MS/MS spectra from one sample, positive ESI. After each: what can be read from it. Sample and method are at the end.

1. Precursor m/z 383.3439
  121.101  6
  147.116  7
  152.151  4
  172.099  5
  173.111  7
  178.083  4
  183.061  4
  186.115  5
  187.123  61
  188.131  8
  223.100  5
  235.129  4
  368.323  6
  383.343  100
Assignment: Tentative composition C26H43N2+. This scan alone may not settle the call. It comes off at 572 s.
Peak formulas, by exact mass: m/z 121.101 C9H13+; m/z 147.116 C11H15+; m/z 187.123 C12H15N2+; m/z 188.131 C12H16N2+•; m/z 383.343 C26H43N2+ (precursor)

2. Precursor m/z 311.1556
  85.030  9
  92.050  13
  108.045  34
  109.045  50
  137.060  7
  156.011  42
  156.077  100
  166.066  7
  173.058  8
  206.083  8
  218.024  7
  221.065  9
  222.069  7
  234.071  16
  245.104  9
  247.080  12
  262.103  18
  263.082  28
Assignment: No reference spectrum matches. Formula: undetermined. Low-mass fragments fit 108.045 C6H6NO+, 92.050 C6H6N+. It comes off at 178 s.

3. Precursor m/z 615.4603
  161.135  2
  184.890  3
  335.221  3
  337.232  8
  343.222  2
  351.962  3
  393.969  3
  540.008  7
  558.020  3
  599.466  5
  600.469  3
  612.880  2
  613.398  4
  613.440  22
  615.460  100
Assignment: Tentative composition C36H64NaO6+. This scan alone may not settle the call. It comes off at 441 s.

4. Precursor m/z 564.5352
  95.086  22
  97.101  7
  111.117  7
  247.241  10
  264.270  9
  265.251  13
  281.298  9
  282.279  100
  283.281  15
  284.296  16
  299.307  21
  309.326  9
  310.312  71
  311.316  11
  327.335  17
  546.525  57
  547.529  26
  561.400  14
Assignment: Ion C36H70NO3+, likely [M+H]+ of C36H69NO3; structure open. It comes off at 571 s.

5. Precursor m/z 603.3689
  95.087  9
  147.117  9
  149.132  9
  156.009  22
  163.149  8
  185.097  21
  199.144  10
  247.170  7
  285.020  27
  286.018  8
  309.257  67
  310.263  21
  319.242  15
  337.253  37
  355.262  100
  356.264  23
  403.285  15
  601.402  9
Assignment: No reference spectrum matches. Formula: undetermined. Low-mass fragments fit 163.149 C12H19+, 149.132 C11H17+, 147.117 C11H15+. It comes off at 399 s.

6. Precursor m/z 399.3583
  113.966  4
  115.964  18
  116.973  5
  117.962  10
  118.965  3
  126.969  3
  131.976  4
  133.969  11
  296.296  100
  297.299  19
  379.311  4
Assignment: [M+H]+ of C23H46N2O3; probably pendecamaine, CCCCCCCCCCCCCCCC(=O)NCCC[N+](C)(C)CC(=O)[O-] or a near isomer. It comes off at 292 s.
Ranked candidates for C23H46N2O3 [M+H]+: pendecamaine, CCCCCCCCCCCCCCCC(=O)NCCC[N+](C)(C)CC(=O)[O-]: 71%; something else: 29%
Peak formulas, by exact mass: m/z 296.296 C19H38NO+

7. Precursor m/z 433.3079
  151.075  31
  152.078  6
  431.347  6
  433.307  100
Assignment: Ion C28H42NaO2+, likely [M+Na]+ of C28H42O2; structure open. Likely class: Steroids and steroid derivatives. This ion alone may not settle the call. It comes off at 436 s.
Peak formulas, by exact mass: m/z 151.075 C9H11O2+; m/z 433.307 C28H42NaO2+ (precursor)

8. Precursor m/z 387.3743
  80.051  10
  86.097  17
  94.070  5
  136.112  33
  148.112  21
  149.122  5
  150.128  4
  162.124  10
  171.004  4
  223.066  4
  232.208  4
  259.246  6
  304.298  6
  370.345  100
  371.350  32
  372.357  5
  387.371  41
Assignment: Ion formula C26H47N2+; adduct and structure open. It comes off at 388 s.

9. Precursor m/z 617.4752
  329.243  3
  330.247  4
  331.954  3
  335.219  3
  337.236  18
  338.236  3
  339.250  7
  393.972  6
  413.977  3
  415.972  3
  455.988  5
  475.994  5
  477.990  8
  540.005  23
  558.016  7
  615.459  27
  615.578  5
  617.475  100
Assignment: Tentative composition C36H66NaO6+. This scan alone may not settle the call. It comes off at 461 s.

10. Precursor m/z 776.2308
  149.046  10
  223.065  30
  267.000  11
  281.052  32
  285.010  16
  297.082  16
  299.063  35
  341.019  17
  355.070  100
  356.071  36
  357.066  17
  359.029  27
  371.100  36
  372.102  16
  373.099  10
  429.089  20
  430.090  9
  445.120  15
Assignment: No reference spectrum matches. Formula: undetermined. Low-mass fragments fit 149.046 C6H5N4O+. It comes off at 525 s.

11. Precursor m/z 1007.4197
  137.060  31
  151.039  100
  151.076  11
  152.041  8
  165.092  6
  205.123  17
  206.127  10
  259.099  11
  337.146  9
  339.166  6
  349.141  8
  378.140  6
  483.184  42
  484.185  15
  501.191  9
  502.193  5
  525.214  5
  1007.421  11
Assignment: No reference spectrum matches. Formula: undetermined. Low-mass fragments fit 151.076 C9H11O2+, 137.060 C8H9O2+. It comes off at 284 s.

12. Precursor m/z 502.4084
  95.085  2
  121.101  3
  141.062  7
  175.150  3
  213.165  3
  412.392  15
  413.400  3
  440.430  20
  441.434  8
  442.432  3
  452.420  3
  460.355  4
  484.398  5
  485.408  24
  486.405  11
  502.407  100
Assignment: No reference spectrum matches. Formula: undetermined. Neutral losses: H2O to 484.398. Low-mass fragments fit 121.101 C9H13+, 95.085 C7H11+. It comes off at 538 s.

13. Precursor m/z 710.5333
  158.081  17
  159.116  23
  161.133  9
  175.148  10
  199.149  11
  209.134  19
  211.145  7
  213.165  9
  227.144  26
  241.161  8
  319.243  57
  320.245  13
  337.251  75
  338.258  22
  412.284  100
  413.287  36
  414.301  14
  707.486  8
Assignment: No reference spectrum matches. Formula: undetermined. Low-mass fragments fit 161.133 C12H17+. It comes off at 486 s.

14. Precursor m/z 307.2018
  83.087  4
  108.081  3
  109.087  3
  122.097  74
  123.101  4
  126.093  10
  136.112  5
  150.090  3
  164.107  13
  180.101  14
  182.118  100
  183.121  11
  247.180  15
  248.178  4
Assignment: Tentative composition C17H27N2O3+. It comes off at 184 s.
Peak formulas, by exact mass: m/z 122.097 C8H12N+; m/z 136.112 C9H14N+; m/z 164.107 C10H14NO+; m/z 182.118 C10H16NO2+; m/z 247.180 C15H23N2O+ loss of C2H4O2

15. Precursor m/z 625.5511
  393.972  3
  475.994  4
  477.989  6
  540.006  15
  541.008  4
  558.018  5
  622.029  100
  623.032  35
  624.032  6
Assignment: Ion formula C37H73N2O5+; adduct and structure open. Much of the strong signal is not assigned to this ion. It comes off at 405 s.

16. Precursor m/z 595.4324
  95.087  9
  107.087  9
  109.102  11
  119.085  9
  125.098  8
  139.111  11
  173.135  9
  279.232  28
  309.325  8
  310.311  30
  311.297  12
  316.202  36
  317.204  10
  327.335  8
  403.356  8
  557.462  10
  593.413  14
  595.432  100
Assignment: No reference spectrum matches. Formula: undetermined. Low-mass fragments fit 139.111 C9H15O+, 119.085 C9H11+. It comes off at 458 s.

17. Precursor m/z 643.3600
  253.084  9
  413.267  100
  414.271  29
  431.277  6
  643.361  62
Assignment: Ion C38H52NaO7+, likely [M+Na]+ of C38H52O7; structure open. It comes off at 355 s.
Peak formulas, by exact mass: m/z 253.084 C14H14NaO3+; m/z 413.267 C24H38NaO4+; m/z 431.277 C24H40NaO5+; m/z 643.361 C38H52NaO7+ (precursor)

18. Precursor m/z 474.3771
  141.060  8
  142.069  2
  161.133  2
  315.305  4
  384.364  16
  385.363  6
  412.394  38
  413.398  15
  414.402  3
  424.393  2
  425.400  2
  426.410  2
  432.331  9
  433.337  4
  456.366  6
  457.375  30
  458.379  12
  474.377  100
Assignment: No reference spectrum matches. Tentative formulas, best first: C30H52NOS+, score 0.43. Neutral losses: H2O to 456.366, C3H6 to 432.331. It comes off at 498 s.

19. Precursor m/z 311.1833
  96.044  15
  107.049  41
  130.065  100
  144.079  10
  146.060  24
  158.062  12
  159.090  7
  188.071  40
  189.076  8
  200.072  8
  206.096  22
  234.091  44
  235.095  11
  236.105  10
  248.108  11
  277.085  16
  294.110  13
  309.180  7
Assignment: Tentative composition C15H28NaO5+. The call may need more than this one scan. Much of the strong signal is not assigned to this ion. It comes off at 153 s.

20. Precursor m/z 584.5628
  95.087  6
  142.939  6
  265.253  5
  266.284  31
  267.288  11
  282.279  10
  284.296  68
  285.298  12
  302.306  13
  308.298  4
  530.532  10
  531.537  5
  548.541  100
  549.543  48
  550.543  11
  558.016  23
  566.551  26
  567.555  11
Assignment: A weak lead: Cer 36:0;O3, C36H73NO4, [M+H]+. It comes off at 523 s.
Peak formulas, by exact mass: m/z 265.253 C18H33O+; m/z 266.284 C18H36N+; m/z 282.279 C18H36NO+; m/z 284.296 C18H38NO+; m/z 302.306 C18H40NO2+; m/z 548.541 C36H70NO2+ loss of 2 H2O; m/z 566.551 C36H72NO3+ loss of H2O

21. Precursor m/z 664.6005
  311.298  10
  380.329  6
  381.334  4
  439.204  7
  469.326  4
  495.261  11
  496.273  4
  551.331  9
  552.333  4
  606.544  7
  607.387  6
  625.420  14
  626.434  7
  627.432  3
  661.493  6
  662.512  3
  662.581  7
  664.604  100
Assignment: Tentative composition C45H78NO2+. This scan alone may not settle the call. It comes off at 522 s.

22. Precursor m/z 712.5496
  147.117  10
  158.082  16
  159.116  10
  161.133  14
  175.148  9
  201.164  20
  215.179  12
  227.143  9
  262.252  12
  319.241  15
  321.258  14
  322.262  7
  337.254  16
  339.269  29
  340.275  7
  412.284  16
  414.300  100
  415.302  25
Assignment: [M+H]+ of C44H73NO6; a weak lead is CCCCCC=CCC=CCCCCCCCC(=O)OC1CCC2(C)C(CCC3C2CC(O)C2(C)C(C(C)CCC(=O)NCC(=O)O)CCC32)C1 or something close to it. Likely class: Steroids and steroid derivatives. It comes off at 488 s.
Ranked candidates for C44H73NO6 [M+H]+: CCCCCC=CCC=CCCCCCCCC(=O)OC1CCC2(C)C(CCC3C2CC(O)C2(C)C(C(C)CCC(=O)NCC(=O)O)CCC32)C1: 54%; something else: 46%
Peak formulas, by exact mass: m/z 147.117 C11H15+; m/z 158.082 C7H12NO3+; m/z 161.133 C12H17+; m/z 175.148 C13H19+; m/z 201.164 C15H21+; m/z 215.179 C16H23+; m/z 227.143 C16H19O+; m/z 321.258 C24H33+; m/z 337.254 C24H33O+; m/z 339.269 C24H35O+; m/z 412.284 C26H38NO3+; m/z 414.300 C26H40NO3+

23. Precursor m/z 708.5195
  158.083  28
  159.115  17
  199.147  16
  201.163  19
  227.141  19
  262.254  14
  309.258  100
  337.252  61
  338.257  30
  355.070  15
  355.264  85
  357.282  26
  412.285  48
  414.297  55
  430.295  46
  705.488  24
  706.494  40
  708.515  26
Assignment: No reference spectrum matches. Formula: undetermined. It comes off at 493 s.

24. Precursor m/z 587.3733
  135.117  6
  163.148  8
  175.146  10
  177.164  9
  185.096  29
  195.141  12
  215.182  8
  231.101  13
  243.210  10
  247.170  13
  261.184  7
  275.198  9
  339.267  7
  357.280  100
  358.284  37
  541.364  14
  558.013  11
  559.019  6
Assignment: Tentative composition C38H51O5+. This ion alone may not settle the call. It comes off at 414 s.

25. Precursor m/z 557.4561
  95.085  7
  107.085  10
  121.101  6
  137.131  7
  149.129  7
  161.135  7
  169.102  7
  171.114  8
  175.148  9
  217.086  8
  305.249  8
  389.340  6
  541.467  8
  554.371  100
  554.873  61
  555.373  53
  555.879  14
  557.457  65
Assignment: Ion formula C36H61O4+; adduct and structure open. This scan alone may not settle the call. Much of the strong signal is not assigned to this ion. It comes off at 468 s.

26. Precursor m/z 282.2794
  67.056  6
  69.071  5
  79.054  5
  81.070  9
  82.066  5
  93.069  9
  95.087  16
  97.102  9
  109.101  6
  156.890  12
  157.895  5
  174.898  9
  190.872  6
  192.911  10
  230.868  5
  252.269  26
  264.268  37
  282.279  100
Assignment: Ion formula C18H36NO+; adduct and structure open. It comes off at 272 s.

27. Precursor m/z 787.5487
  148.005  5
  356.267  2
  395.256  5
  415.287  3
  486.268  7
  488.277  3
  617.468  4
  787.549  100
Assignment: Tentative composition C48H76NaO7+. This ion alone may not settle the call. It comes off at 435 s.
